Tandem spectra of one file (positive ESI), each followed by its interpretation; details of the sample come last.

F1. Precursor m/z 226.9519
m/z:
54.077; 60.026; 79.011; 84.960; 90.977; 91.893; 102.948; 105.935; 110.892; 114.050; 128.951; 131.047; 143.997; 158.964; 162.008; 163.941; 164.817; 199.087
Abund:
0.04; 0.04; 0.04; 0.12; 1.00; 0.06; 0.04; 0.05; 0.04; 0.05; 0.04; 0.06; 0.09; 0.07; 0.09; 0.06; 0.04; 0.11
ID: Likely inorganic or metal-containing ion. Confidence 0.80. RT 149 s.

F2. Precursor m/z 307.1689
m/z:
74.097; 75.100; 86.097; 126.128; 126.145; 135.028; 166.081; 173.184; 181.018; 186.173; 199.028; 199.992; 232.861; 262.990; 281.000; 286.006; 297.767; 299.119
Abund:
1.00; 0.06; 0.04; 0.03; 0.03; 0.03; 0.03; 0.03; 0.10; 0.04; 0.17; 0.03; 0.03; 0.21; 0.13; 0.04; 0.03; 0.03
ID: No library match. Ranked ion formulas (unconfirmed): C13H27N2O4S+ (37% of fragment height). Small ions: 74.097 C4H12N+. RT 149 s.

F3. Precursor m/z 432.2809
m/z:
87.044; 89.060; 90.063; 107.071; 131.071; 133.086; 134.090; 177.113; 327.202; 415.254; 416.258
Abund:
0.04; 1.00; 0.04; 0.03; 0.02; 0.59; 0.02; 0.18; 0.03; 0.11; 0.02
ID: Fragments: 415.254 C18H39O10+, 177.113 C8H17O4+, 133.086 C6H13O3+, 89.060 C4H9O2+. Likely Nonaethylene glycol, OCCOCCOCCOCCOCCOCCOCCOCCOCCO (C18H38O10, [M+NH4]+). Likely class: Organooxygen compounds. Confidence 0.88. RT 150 s.
Ranked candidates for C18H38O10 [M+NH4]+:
- Nonaethylene glycol, OCCOCCOCCOCCOCCOCCOCCOCCOCCO (88%)
- not listed (12%)

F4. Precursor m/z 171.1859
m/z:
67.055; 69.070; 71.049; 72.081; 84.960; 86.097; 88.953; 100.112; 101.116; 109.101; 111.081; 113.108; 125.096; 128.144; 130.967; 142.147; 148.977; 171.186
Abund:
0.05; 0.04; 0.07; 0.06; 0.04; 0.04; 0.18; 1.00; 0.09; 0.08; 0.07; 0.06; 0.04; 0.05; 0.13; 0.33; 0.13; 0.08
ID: Fragments: 100.112 C6H14N+, 72.081 C4H10N+. Likely formula C10H22N2 ([M+H]+, ion C10H23N2+). Confidence 0.86. RT 154 s.

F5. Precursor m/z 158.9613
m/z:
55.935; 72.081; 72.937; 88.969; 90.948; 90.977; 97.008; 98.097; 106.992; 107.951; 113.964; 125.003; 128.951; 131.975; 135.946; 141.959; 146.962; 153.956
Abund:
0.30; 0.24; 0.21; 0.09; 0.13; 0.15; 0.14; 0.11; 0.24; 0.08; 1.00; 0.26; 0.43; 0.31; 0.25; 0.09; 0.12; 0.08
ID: Likely inorganic or metal-containing ion. Confidence 0.80. RT 154 s.

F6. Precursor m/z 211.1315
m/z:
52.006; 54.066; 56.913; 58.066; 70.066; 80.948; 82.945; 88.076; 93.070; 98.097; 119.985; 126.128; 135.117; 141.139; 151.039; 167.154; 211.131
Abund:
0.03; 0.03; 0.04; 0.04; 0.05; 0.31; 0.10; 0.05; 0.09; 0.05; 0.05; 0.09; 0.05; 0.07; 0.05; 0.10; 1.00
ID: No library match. No confident formula. Small ions: 141.139 C8H17N2+, 135.117 C10H15+, 93.070 C7H9+, 88.076 C4H10NO+, 58.066 C3H8N+. RT 158 s.

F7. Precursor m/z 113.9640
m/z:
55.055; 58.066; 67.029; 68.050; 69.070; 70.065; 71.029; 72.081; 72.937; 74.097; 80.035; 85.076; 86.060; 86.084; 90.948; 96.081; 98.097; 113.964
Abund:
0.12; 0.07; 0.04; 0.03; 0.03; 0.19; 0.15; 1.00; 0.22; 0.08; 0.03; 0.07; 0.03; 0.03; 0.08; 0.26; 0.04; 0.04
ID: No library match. No confident formula. RT 160 s.

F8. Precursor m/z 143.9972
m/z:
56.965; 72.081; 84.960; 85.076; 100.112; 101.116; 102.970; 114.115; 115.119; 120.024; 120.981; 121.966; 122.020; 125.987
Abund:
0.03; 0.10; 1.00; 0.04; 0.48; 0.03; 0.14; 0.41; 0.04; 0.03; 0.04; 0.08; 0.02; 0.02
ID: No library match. No confident formula. RT 161 s.

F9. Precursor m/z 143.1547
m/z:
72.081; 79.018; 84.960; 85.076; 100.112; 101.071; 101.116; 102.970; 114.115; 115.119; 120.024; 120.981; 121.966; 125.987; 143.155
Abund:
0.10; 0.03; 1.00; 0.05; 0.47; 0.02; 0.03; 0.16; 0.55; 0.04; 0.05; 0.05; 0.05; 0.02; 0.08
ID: Assigned ions: 100.112 C6H14N+, 85.076 C4H9N2+, 72.081 C4H10N+. Likely formula C8H18N2 ([M+H]+, ion C8H19N2+). Much of the strong signal is not assigned to this ion. RT 162 s.

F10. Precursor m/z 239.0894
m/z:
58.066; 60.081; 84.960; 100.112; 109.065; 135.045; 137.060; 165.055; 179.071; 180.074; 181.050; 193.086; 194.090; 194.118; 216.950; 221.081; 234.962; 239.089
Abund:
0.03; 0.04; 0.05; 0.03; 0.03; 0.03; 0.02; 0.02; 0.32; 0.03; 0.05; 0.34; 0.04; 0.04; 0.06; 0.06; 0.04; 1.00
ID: Composition C10H16NaO5+; not identified further. This ion alone may not settle the call. RT 164 s.

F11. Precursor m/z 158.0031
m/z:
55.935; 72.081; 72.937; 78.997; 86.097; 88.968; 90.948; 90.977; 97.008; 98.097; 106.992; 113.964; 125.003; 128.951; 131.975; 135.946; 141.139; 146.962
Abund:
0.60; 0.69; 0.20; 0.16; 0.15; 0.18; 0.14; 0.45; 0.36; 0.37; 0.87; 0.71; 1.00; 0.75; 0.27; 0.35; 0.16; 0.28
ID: Likely inorganic or metal-containing ion. This scan alone may not settle the call. Confidence 0.78. RT 167 s.

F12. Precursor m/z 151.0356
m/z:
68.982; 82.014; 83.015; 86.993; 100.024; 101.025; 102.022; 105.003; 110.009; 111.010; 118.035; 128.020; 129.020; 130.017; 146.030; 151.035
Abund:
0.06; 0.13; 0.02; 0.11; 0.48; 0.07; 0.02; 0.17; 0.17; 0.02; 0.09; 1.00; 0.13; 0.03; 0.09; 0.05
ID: Likely magnesium adduct ion: MgC5H7N2O2+. Confidence 0.79. RT 167 s.

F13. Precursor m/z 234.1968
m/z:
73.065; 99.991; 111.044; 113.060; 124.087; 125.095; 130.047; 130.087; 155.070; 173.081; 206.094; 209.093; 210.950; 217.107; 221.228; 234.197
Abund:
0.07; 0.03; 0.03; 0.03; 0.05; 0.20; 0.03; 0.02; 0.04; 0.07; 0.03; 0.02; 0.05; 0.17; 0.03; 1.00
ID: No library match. No confident formula. Small ions: 124.087 C6H10N3+. RT 170 s.

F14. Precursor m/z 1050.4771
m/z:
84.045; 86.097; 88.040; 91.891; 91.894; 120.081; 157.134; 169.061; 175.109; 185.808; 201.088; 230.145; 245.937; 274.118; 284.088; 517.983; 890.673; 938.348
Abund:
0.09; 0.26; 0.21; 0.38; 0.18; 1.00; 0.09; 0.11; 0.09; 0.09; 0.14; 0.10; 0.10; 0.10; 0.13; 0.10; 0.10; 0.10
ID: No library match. No confident formula. Small ions: 169.061 C7H9N2O3+, 120.081 C8H10N+, 88.040 C3H6NO2+, 86.097 C5H12N+, 84.045 C4H6NO+. Possible markers: 120.081 (phenylalanine immonium), 86.097 (leucine or isoleucine immonium). RT 173 s.

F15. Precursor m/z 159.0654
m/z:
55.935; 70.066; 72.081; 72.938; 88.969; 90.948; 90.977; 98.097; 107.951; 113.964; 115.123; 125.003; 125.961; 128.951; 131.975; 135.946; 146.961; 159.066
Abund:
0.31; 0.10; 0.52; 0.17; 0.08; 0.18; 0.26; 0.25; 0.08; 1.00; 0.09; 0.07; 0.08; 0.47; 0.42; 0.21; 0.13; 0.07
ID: Composition C7H11O4+; not identified further. This scan alone may not settle the call. Much of the strong signal is not assigned to this ion. RT 175 s.

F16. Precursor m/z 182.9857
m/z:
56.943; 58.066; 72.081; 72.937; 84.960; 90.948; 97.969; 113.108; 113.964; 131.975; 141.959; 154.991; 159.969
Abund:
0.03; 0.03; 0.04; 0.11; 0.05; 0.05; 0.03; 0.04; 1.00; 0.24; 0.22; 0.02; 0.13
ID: Likely inorganic or metal-containing ion. Confidence 0.80. RT 176 s.

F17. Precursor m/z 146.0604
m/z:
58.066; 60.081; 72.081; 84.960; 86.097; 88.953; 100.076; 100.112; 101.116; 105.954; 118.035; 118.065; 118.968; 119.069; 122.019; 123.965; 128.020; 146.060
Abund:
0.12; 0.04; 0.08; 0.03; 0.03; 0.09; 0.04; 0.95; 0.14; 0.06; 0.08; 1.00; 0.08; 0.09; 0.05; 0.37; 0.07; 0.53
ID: Composition C9H8NO+; not identified further. RT 177 s.

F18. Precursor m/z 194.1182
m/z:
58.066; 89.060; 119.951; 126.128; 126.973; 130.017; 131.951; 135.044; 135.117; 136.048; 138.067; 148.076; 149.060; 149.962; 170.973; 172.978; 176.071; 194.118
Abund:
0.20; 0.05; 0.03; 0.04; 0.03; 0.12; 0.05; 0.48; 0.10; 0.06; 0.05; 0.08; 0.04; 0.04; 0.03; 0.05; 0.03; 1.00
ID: Fragment formulas: 148.076 C9H10NO+, 135.117 C10H15+, 135.044 C8H7O2+, 58.066 C3H8N+. Tentative composition C11H16NO2+. Confidence 0.62. RT 179 s.
Ranked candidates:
- (3-carboxyphenyl)methyl-trimethylazanium, C[N+](C)(C)Cc1cccc(C(=O)O)c1 as [M]+ (34%)
- (4-carboxyphenyl)methyl-trimethylazanium, C[N+](C)(C)Cc1ccc(C(=O)O)cc1 as [M]+ (12%)
- 1,3-Benzodioxolylbutanamine, CCC(N)Cc1ccc2c(c1)OCO2 as [M+H]+ (5%)
- not listed (49%)

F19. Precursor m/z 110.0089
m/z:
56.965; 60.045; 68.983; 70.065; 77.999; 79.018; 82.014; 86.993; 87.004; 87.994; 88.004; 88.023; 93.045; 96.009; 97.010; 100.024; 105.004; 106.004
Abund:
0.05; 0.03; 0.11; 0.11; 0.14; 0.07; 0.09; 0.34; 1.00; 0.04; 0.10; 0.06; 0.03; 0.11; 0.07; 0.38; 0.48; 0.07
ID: Likely magnesium adduct ion: MgC3H4NO2+. Confidence 0.94. RT 179 s.

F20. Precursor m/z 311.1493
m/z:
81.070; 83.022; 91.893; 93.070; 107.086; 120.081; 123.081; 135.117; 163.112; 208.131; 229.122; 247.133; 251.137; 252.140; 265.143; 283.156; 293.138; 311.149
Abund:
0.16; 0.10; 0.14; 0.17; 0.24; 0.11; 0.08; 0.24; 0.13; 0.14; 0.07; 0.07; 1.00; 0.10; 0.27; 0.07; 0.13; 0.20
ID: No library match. No confident formula. Losses from the precursor: H2O to 293.138, CH2O2 to 265.143, C6H8O6 to 135.117. Small ions: 163.112 C11H15O+, 135.117 C10H15+, 107.086 C8H11+, 93.070 C7H9+, 81.070 C6H9+. RT 181 s.

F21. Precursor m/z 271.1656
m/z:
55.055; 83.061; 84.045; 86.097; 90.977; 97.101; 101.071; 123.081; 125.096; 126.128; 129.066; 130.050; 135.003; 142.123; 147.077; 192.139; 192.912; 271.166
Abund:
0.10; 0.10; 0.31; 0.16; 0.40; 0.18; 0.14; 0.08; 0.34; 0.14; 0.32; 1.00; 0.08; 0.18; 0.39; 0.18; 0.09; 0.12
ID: Assigned ions: 192.139 C12H18NO+, 147.077 C5H11N2O3+, 130.050 C5H8NO3+, 129.066 C5H9N2O2+, 125.096 C8H13O+, 84.045 C4H6NO+. Probably FA 8:1 amide of glutamine, C13H22N2O4, as [M+H]+. Confidence 0.74. RT 181 s.

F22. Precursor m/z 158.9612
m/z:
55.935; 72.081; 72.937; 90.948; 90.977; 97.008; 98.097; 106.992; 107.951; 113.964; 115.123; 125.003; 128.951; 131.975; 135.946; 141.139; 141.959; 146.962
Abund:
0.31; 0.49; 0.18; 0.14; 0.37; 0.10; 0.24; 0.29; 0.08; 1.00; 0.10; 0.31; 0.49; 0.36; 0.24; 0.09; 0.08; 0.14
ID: Likely inorganic or metal-containing ion. Confidence 0.80. RT 183 s.

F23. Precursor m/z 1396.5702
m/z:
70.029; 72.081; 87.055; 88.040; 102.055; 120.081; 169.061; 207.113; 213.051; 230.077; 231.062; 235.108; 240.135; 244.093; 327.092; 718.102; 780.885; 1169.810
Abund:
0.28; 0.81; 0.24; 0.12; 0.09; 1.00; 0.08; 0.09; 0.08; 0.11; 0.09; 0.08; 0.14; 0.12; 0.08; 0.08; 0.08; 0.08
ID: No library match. No confident formula. Small ions: 120.081 C8H10N+, 88.040 C3H6NO2+, 87.055 C3H7N2O+, 72.081 C4H10N+, 70.029 C3H4NO+. Possible markers: 120.081 (phenylalanine immonium). RT 185 s.

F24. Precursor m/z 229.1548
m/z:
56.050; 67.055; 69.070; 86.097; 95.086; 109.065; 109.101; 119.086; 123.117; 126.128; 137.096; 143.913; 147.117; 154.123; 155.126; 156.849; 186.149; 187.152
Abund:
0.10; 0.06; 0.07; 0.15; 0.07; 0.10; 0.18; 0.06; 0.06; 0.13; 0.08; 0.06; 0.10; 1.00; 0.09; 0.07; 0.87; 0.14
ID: Main product ions: 186.149 C10H20NO2+, 154.123 C9H16NO+, 126.128 C8H16N+, 109.101 C8H13+, 86.097 C5H12N+, 56.050 C3H6N+. Likely formula C11H20N2O3 ([M+H]+, ion C11H21N2O3+). Confidence 0.70. RT 187 s.
Ranked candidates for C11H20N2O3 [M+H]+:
- Desthiobiotin methyl ester, COC(=O)CCCCCC1NC(=O)NC1C (30%)
- not listed (70%)

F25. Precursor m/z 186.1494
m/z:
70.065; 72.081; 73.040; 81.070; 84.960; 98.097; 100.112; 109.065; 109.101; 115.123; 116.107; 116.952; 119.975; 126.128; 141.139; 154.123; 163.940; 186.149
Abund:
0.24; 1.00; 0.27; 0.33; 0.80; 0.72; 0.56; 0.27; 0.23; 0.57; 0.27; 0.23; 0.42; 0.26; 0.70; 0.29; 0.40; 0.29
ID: Fragment formulas: 100.112 C6H14N+, 98.097 C6H12N+, 81.070 C6H9+, 72.081 C4H10N+. Likely formula C10H19NO2 ([M+H]+, ion C10H20NO2+). Confidence 0.79. RT 187 s.

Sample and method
Species: Homo sapiens
MS platform: Q Exactive
Material: serum
Title: U19 T1000 Serum Untargeted Metabolomics
Accession: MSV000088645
